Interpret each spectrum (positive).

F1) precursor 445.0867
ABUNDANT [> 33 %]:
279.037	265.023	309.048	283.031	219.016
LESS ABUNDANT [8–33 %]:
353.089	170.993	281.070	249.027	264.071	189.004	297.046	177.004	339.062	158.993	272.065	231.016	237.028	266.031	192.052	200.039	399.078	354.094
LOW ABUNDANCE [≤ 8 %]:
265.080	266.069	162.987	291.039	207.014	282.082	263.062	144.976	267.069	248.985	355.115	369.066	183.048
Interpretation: Likely metal adduct ion. Retention 0.2 min.

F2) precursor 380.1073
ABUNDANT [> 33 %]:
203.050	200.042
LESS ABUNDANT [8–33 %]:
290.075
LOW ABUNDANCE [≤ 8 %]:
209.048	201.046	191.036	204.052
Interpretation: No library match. Candidate ion formulas, none certain: C16H18N3O8+, score 0.24. Neutral losses: C6H12O6 to 200.042. Retention 0.3 min.

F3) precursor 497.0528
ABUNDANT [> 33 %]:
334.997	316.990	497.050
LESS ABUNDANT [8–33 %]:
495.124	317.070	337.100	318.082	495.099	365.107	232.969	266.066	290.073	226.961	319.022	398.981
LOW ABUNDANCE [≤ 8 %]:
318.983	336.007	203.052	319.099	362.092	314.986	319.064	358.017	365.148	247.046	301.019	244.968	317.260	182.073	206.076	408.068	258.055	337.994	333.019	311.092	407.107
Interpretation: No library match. No confident formula. Neutral losses: C6H10O5 to 334.997, C6H12O6 to 316.990. Retention 0.3 min.

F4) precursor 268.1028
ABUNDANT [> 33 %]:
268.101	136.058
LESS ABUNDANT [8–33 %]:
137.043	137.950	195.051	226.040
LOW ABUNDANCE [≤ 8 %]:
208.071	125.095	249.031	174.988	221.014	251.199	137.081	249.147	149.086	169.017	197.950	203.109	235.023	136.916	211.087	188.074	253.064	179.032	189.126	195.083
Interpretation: Ion C10H14N5O4+, likely [M+H]+ of C10H13N5O4; structure open. This scan alone may not settle the call. Retention 0.4 min.
Peak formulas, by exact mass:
137.043 C5H5N4O+
195.051 C7H7N4O3+ loss of C3H7NO
208.071 C9H10N3O3+ loss of CH4N2O
268.101 C10H14N5O4+ (precursor)
Chance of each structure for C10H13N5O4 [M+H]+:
Adenosine, Nc1ncnc2c1ncn2C1OC(CO)C(O)C1O: 0.13
none of these: 0.87

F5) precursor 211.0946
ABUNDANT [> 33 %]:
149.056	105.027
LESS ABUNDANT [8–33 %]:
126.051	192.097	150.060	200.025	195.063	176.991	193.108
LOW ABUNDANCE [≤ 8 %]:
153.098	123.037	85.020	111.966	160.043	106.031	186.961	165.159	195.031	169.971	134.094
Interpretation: Ion formula C11H15O4+; adduct and structure open. This scan alone may not settle the call. Much of the strong signal is not assigned to this ion. Retention 0.5 min.

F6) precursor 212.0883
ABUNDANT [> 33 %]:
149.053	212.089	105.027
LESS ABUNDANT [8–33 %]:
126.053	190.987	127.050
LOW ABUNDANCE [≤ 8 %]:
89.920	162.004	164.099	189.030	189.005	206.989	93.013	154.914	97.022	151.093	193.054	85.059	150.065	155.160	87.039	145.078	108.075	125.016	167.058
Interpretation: Ion formula C8H15NNaO4+; adduct and structure open. This ion alone may not settle the call. Much of the strong signal is not assigned to this ion. Retention 0.5 min.

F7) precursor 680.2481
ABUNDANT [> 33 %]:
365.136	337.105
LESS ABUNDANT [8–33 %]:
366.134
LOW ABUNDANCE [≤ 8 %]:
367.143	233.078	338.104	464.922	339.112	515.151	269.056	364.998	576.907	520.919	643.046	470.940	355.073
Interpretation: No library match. Candidate ion formulas, none certain: C39H38NO10+, score 0.18. Retention 0.6 min.

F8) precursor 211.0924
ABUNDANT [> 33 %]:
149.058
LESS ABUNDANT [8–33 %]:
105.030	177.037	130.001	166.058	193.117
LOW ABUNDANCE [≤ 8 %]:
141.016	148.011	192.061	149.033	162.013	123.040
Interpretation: Tentative composition C9H16NaO4+. This scan alone may not settle the call. Retention 0.8 min.

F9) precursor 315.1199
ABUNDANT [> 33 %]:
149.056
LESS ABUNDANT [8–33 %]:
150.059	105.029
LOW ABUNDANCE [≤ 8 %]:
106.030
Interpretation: Ion formula C18H19O5+; adduct and structure open. This scan alone may not settle the call. Much of the strong signal is not assigned to this ion. Retention 1.0 min.

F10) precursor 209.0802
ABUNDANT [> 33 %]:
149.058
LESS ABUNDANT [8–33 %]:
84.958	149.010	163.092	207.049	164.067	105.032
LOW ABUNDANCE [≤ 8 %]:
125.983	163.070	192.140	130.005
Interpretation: Tentative composition C11H13O4+. Retention 1.2 min.
Peak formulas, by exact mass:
105.032 C7H5O+
149.058 C9H9O2+ loss of C2H4O2
Chance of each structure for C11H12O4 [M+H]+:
3-(2,3-dihydro-1,4-benzodioxin-6-yl)propanoic acid, O=C(O)CCc1ccc2c(c1)OCCO2: 0.12
none of these: 0.88

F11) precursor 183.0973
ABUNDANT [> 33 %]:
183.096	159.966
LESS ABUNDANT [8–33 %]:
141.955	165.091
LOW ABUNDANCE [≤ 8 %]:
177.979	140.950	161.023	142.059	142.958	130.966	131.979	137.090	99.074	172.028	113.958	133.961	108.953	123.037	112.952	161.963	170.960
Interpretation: Likely inorganic or metal-containing ion. This scan alone may not settle the call. Retention 1.4 min.

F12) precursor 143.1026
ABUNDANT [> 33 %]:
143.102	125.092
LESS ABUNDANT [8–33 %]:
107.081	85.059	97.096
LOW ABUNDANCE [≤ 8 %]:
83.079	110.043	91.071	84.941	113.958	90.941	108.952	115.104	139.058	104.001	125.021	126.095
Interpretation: Tentative composition C6H16NaO2+. This ion alone may not settle the call. Retention 1.4 min.
Peak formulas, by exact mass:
125.092 C6H14NaO+ loss of H2O
143.102 C6H16NaO2+ (precursor)

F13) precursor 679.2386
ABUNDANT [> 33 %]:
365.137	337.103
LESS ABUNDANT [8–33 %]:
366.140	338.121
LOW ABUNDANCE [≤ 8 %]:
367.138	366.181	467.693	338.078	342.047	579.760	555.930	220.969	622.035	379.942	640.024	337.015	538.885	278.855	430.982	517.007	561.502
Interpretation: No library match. Candidate ion formulas, none certain: C36H39O13+, score 0.29. Retention 1.7 min.

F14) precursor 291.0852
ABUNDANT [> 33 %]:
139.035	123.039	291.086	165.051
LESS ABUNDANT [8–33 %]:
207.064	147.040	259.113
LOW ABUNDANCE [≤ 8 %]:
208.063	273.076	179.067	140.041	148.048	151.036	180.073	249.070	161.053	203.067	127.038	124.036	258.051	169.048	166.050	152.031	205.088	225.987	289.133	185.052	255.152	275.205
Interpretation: Ion formula C15H15O6+; adduct and structure open. This scan alone may not settle the call. Much of the strong signal is not assigned to this ion. Retention 2.1 min.

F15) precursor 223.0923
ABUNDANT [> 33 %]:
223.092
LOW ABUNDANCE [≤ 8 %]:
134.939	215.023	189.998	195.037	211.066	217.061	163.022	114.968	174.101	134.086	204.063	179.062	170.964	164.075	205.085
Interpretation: Tentative composition C10H16NaO4+. This scan alone may not settle the call. Retention 2.1 min.

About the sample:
Mass spectrometer: maXis
Run type: blank
Study: DrugMetabolism
Keywords: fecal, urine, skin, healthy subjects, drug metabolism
